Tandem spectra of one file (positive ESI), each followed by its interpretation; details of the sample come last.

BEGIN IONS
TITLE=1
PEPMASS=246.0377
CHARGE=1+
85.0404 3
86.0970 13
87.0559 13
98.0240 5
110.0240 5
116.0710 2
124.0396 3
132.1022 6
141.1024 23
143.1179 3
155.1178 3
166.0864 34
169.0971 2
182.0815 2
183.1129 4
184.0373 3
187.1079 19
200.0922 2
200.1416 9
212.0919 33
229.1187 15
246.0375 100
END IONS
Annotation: Composition C10H9NNaO5+; not identified further. This ion alone may not settle the call. Much of the strong signal is not assigned to this ion. Observed at 0.9 min.

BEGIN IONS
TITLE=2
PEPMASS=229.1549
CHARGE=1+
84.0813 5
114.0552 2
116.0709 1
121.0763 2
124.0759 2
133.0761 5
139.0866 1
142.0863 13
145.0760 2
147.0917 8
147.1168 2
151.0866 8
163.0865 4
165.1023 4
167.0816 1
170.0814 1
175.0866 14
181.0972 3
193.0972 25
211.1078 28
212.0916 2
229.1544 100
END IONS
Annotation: Peaks explained: 165.1023 C9H13N2O+, 151.0866 C8H11N2O+, 147.0917 C9H11N2+, 142.0863 C7H12NO2+, 133.0761 C8H9N2+, 84.0813 C5H10N+. Composition C11H21N2O3+; not identified further. Observed at 0.6 min.

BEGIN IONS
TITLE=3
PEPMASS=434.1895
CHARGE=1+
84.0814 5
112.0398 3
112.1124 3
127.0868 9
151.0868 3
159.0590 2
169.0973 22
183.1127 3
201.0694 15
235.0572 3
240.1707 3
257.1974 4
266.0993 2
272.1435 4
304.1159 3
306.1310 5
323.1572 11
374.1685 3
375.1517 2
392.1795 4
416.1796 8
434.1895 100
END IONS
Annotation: C17H32N5O4S2+; most likely C17H31N5O4S2 as [M+H]+. No structure assigned. Estimated probability 0.85. Observed at 0.5 min.

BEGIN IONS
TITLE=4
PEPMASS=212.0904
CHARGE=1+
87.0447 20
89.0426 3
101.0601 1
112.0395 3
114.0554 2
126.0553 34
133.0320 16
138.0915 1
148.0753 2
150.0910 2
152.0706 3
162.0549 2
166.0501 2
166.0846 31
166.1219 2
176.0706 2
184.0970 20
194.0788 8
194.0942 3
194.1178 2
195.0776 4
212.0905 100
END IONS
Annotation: Precursor loses CO to 184.0970, CH2O2 to 166.0846. Fragments with one fitting formula: 126.0553 C6H8NO2+, 114.0554 C5H8NO2+, 112.0395 C5H6NO2+, 87.0447 C4H7O2+. Observed at 0.8 min.

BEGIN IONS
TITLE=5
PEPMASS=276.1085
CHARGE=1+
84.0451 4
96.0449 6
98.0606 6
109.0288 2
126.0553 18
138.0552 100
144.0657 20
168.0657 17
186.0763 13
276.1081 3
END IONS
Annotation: [M+H-H2O]+ of C11H19NO8, probably N-Acetylmuramic Acid, CC(=O)NC1C(O)OC(CO)C(O)C1OC(C)C(=O)O. Estimated probability 0.77. Observed at 0.9 min.
Candidates, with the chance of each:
  N-Acetylmuramic Acid, CC(=O)NC1C(O)OC(CO)C(O)C1OC(C)C(=O)O as [M+H-H2O]+, p=0.77
  CC(O)=NC1C2OCC(O2)C(O)C1OC(C)C(=O)O as [M+H]+, p=0.13
  none of these, p=0.10

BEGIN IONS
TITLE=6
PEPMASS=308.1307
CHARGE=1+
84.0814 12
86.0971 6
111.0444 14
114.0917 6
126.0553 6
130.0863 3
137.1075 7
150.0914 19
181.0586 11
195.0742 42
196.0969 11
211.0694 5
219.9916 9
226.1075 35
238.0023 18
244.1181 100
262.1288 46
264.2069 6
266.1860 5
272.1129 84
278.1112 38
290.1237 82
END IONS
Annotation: Fragments with one fitting formula: 126.0553 C6H8NO2+, 114.0917 C6H12NO+, 111.0444 C6H7O2+, 86.0971 C5H12N+, 84.0814 C5H10N+. Observed at 0.6 min.

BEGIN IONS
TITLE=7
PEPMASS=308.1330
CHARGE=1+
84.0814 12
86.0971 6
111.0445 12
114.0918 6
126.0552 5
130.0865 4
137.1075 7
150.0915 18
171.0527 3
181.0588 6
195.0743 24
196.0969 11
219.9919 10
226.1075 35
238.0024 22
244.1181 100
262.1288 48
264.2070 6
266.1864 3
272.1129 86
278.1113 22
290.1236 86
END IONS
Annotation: Best ion formula, uncertain: C12H22NO8+. Estimated probability 0.57. Observed at 0.6 min.

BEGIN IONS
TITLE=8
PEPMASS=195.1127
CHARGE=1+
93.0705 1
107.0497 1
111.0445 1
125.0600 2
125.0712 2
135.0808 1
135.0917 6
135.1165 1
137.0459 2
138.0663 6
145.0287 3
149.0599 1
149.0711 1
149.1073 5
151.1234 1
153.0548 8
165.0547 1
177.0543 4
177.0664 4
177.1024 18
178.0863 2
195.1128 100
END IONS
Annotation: Assigned ions: 177.1024 C10H13N2O+, 149.1073 C9H13N2+, 135.0917 C8H11N2+, 125.0600 C7H9O2+. C10H15N2O2+; most likely C10H14N2O2 as [M+H]+. No structure assigned. Estimated probability 0.73. Observed at 0.6 min.
Candidates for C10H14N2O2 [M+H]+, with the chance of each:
  3-(4,5,6,7-tetrahydro-1H-indazol-3-yl)propanoic acid, O=C(O)CCc1n[nH]c2c1CCCC2, p=0.16
  3-(4,5,6,7-tetrahydro-1H-benzimidazol-2-yl)propanoic acid, O=C(O)CCc1nc2c([nH]1)CCCC2, p=0.10
  Laccarin, CC(O)=C1C(O)=NC2C1=NCCC2C, p=0.05
  none of these, p=0.69

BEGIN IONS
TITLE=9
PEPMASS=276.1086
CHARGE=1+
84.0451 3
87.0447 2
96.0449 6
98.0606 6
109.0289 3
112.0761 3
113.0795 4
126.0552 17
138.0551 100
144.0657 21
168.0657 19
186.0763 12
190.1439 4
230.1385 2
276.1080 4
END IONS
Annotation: Peaks explained: 186.0763 C8H12NO4+, 168.0657 C8H10NO3+, 144.0657 C6H10NO3+, 138.0551 C7H8NO2+, 126.0552 C6H8NO2+, 98.0606 C5H8NO+. [M+H-H2O]+ of C11H19NO8, probably N-Acetylmuramic Acid, CC(=O)NC1C(O)OC(CO)C(O)C1OC(C)C(=O)O. Estimated probability 0.77. Observed at 0.7 min.
Candidates, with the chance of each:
  N-Acetylmuramic Acid, CC(=O)NC1C(O)OC(CO)C(O)C1OC(C)C(=O)O as [M+H-H2O]+, p=0.77
  CC(O)=NC1C2OCC(O2)C(O)C1OC(C)C(=O)O as [M+H]+, p=0.13
  none of these, p=0.10

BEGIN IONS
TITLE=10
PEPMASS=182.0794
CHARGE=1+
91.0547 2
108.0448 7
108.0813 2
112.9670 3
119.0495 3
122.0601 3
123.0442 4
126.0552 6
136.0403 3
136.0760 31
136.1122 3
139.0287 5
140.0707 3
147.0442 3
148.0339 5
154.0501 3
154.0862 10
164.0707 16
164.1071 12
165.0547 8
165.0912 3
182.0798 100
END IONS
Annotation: Best ion formula, uncertain: C7H13NNaO3+. This spectrum alone may not be enough to confirm it. Observed at 0.9 min.

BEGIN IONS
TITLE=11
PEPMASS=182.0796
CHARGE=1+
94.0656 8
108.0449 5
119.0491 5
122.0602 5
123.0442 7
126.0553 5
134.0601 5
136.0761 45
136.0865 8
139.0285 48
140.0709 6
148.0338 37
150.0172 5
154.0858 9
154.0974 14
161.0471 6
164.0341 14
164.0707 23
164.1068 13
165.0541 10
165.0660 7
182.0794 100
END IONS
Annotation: Best ion formula, uncertain: C7H13NNaO3+. This spectrum alone may not be enough to confirm it. Observed at 0.8 min.

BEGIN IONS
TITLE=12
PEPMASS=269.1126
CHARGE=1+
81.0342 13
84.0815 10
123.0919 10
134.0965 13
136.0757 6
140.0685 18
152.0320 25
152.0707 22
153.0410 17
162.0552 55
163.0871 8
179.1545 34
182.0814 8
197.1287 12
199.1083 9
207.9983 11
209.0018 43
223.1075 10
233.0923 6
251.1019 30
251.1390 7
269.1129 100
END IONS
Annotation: Precursor loses H2O to 251.1019, 2 H2O to 233.0923, CH2O2 to 223.1075. Fragments with one fitting formula: 134.0965 C9H12N+, 123.0919 C7H11N2+, 84.0815 C5H10N+, 81.0342 C5H5O+. Often a marker: 84.0815 (lysine or pipecolate immonium); isomers are possible. Observed at 0.7 min.

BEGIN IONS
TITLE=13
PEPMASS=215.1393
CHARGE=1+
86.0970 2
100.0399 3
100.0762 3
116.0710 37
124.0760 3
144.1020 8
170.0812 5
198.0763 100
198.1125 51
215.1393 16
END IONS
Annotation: C10H19N2O3+; most likely C10H18N2O3 as [M+H]+. No structure assigned. Observed at 0.6 min.

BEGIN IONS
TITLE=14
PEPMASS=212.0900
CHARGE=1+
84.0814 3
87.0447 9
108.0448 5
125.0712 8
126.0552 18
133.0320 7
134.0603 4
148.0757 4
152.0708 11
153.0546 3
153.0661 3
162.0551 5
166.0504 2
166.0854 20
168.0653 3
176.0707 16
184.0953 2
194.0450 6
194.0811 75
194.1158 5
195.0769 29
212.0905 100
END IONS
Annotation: Best ion formula, uncertain: C8H15NNaO4+. This ion alone may not settle the call. Observed at 0.6 min.

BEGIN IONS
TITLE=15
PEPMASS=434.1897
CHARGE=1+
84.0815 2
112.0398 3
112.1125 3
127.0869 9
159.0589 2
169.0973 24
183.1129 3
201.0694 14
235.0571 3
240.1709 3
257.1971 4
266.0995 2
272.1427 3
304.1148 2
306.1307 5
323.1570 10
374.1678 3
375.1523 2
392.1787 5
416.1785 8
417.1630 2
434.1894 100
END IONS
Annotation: Main product ions: 323.1570 C12H27N4O2S2+, 169.0973 C8H13N2O2+, 127.0869 C6H11N2O+. C17H32N5O4S2+; most likely C17H31N5O4S2 as [M+H]+. No structure assigned. Likely class: Carboxylic acids and derivatives. Estimated probability 0.86. Observed at 0.6 min.

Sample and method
Organism or sample type: Mus musculus
Instrument: Q Exactive
Preparation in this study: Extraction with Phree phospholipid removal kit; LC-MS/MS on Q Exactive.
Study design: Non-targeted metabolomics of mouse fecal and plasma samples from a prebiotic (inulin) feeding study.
Treatment: inulin prebiotic
Extract: Phree phospholipid removal kit
Material: feces
Title: Plasma and Fecal Samples
